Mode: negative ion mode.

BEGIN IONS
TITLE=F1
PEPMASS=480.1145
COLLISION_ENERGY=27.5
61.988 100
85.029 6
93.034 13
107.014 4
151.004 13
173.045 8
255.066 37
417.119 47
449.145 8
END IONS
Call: Low-mass fragments fit 93.034 C6H5O-, 85.029 C4H5O2-. No confident formula. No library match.

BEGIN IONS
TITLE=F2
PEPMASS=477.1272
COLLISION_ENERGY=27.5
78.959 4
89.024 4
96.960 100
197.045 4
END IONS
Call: Formula candidates: C21H25N4O5S2- 0.29. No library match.

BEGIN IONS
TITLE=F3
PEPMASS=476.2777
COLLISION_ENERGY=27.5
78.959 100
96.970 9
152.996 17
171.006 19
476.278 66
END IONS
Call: [M-H]- of C23H44NO7P; probably GP-NAE 18:2, CCCCCC=CCC=CCCCCCCCC(=O)NCCOP(=O)(O)OCC(O)CO or a near isomer.
Fragment ions: 476.278 = precursor; 171.006 = C3H8O6P-; 152.996 = C3H6O5P-; 96.970 = H2O4P-; 78.959 = O3P-
Structure candidates for C23H44NO7P [M-H]-, most likely first: GP-NAE 18:2, CCCCCC=CCC=CCCCCCCCC(=O)NCCOP(=O)(O)OCC(O)CO: 0.78; none of these: 0.22

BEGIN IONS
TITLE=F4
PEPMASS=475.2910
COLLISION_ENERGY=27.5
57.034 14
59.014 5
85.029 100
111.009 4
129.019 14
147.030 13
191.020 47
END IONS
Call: Low-mass fragments fit 129.019 C5H5O4-, 85.029 C4H5O2-, 59.014 C2H3O2-, 57.034 C3H5O-. No confident formula. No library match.

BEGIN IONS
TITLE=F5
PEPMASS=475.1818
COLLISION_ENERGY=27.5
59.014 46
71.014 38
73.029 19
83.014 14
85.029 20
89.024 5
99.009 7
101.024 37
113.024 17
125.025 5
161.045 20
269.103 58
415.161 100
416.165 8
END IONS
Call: Tentatively CC1OC(OCc2ccccc2)C(O)C(OC2OC(CO)C(O)C(O)C2O)C1O or a related isomer (C19H28O10, [M+CH3COO]-).
Fragment ions: 415.161 = C19H27O10- (loss of C2H4O2); 269.103 = C13H17O6-; 161.045 = C6H9O5-; 125.025 = C6H5O3-; 113.024 = C5H5O3-; 101.024 = C4H5O3-; 99.009 = C4H3O3-; 89.024 = C3H5O3-; 85.029 = C4H5O2-; 83.014 = C4H3O2-; 73.029 = C3H5O2-; 71.014 = C3H3O2-; 59.014 = C2H3O2-

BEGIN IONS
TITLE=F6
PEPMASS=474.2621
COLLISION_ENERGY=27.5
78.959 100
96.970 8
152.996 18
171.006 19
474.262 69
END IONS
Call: Tentatively GP-NAE 18:3, CCC=CCC=CCC=CCCCCCCCC(=O)NCCOP(=O)(O)OCC(O)CO or a related isomer (C23H42NO7P, [M-H]-).
Fragment ions: 474.262 = precursor; 171.006 = C3H8O6P-; 152.996 = C3H6O5P-; 96.970 = H2O4P-; 78.959 = O3P-
Structure candidates for C23H42NO7P [M-H]-, most likely first: GP-NAE 18:3, CCC=CCC=CCC=CCCCCCCCC(=O)NCCOP(=O)(O)OCC(O)CO: 0.58; CCC=CCC=CCC=CCCCCCCCC(=O)C(CN)OP(=O)(O)OCC(O)CO: 0.06; none of these: 0.36

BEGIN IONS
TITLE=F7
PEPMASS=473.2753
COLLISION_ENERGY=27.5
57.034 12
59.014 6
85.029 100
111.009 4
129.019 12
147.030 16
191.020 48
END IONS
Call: Low-mass fragments fit 129.019 C5H5O4-, 85.029 C4H5O2-, 59.014 C2H3O2-, 57.034 C3H5O-. No confident formula. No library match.

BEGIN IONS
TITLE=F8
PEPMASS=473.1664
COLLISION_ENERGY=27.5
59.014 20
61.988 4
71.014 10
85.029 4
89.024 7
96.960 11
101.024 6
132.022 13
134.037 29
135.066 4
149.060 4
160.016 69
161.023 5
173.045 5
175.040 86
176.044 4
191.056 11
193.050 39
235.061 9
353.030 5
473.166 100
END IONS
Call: Tentatively 6-Feruloylglucose 2,3,4-trihydroxy-3-methylbutylglycoside, COc1cc(C=CC(=O)OCC2OC(OCC(O)C(C)(O)CO)C(O)C(O)C2O)ccc1O or a related isomer (C21H30O12, [M-H]-). Class: Fatty Acyls.
Fragment ions: 473.166 = precursor; 235.061 = C12H11O5-; 193.050 = C10H9O4-; 191.056 = C7H11O6-; 175.040 = C10H7O3-; 173.045 = C7H9O5-; 149.060 = C9H9O2-; 135.066 = C5H11O4-; 134.037 = C8H6O2-•; 101.024 = C4H5O3-; 89.024 = C3H5O3-; 85.029 = C4H5O2-; 71.014 = C3H3O2-; 59.014 = C2H3O2-
Structure candidates for C21H30O12 [M-H]-, most likely first: 6-Feruloylglucose 2,3,4-trihydroxy-3-methylbutylglycoside, COc1cc(C=CC(=O)OCC2OC(OCC(O)C(C)(O)CO)C(O)C(O)C2O)ccc1O: 0.07; COc1cc(C=CC(=O)OCC2OC(OCC(C)(O)C(O)CO)C(O)C(O)C2O)ccc1O (in silico): 0.03; none of these: 0.90

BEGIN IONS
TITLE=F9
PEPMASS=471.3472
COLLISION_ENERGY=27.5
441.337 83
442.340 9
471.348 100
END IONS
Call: Best ion formula, uncertain: C30H47O4-.
Fragment ions: 471.348 = precursor; 441.337 = C29H45O3- (loss of CH2O)

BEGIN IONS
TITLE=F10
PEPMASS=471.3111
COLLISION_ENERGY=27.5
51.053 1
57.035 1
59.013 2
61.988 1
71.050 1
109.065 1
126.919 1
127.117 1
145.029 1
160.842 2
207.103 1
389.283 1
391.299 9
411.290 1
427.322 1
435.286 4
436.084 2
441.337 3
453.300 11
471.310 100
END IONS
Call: Precursor loses C2H4O2 to 411.290. Low-mass fragments fit 71.050 C4H7O-, 59.013 C2H3O2-, 57.035 C3H5O-. No confident formula. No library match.

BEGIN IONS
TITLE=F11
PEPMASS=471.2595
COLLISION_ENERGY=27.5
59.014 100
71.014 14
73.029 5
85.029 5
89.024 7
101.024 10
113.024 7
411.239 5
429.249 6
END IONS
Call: Likely formula C24H40O9 ([M-H]-, ion C24H39O9-).
Fragment ions: 411.239 = C22H35O7- (loss of C2H4O2); 113.024 = C5H5O3-; 101.024 = C4H5O3-; 89.024 = C3H5O3-; 85.029 = C4H5O2-; 73.029 = C3H5O2-; 71.014 = C3H3O2-; 59.014 = C2H3O2-

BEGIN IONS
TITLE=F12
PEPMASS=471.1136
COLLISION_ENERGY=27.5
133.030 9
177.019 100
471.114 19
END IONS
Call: Tentatively O=c1ccc2cc(OC3OC(COC4OCC(O)(CO)C4O)C(O)C(O)C3O)c(O)cc2o1 or a related isomer (C20H24O13, [M-H]-).
Fragment ions: 471.114 = precursor; 177.019 = C9H5O4-; 133.030 = C8H5O2-
Structure candidates for C20H24O13 [M-H]-, most likely first: O=c1ccc2cc(OC3OC(COC4OCC(O)(CO)C4O)C(O)C(O)C3O)c(O)cc2o1: 0.07; O=c1ccc2cc(O)c(OC3OC(COC4OCC(O)(CO)C4O)C(O)C(O)C3O)cc2o1: 0.04; none of these: 0.89

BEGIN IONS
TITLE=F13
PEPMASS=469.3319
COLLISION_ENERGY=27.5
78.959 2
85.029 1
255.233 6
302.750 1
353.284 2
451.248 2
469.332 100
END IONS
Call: Best ion formula, uncertain: C30H45O4-.

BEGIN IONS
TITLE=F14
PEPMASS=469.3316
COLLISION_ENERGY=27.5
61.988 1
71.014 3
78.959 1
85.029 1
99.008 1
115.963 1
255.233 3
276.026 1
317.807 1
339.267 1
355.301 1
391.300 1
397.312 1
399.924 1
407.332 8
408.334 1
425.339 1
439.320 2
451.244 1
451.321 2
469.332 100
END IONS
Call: Best ion formula, uncertain: C30H45O4-.
Fragment ions: 469.332 = precursor; 451.321 = C30H43O3- (loss of H2O); 407.332 = C29H43O- (loss of CH2O3); 397.312 = C27H41O2- (loss of C3H4O2); 355.301 = C25H39O-; 255.233 = C16H31O2-; 99.008 = C4H3O3-; 85.029 = C4H5O2-; 71.014 = C3H3O2-

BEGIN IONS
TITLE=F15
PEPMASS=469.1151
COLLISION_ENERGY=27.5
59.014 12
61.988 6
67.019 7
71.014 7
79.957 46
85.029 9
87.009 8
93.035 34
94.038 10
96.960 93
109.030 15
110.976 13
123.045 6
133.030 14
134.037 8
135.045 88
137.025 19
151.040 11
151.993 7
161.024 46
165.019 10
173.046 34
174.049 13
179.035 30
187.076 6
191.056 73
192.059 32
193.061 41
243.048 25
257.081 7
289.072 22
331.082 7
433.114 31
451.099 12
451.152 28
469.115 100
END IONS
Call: Low-mass fragments fit 123.045 C7H7O2-, 109.030 C6H5O2-, 93.035 C6H5O-, 87.009 C3H3O3-, 85.029 C4H5O2-, 71.014 C3H3O2-, 67.019 C4H3O-, 59.014 C2H3O2-. No confident formula. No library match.

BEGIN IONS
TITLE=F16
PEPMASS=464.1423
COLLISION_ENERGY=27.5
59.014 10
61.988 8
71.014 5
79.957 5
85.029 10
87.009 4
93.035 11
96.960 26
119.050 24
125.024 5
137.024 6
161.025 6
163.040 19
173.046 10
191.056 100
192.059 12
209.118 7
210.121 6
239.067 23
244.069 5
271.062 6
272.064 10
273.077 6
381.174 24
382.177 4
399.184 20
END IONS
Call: Low-mass fragments fit 125.024 C6H5O3-, 93.035 C6H5O-, 85.029 C4H5O2-, 59.014 C2H3O2-. No confident formula. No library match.

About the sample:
Study organism: Coffea arabica
Instrument: Q Exactive
Data set: Reference metabolome of Coffea arabica, several tissues, redundant spectra removed
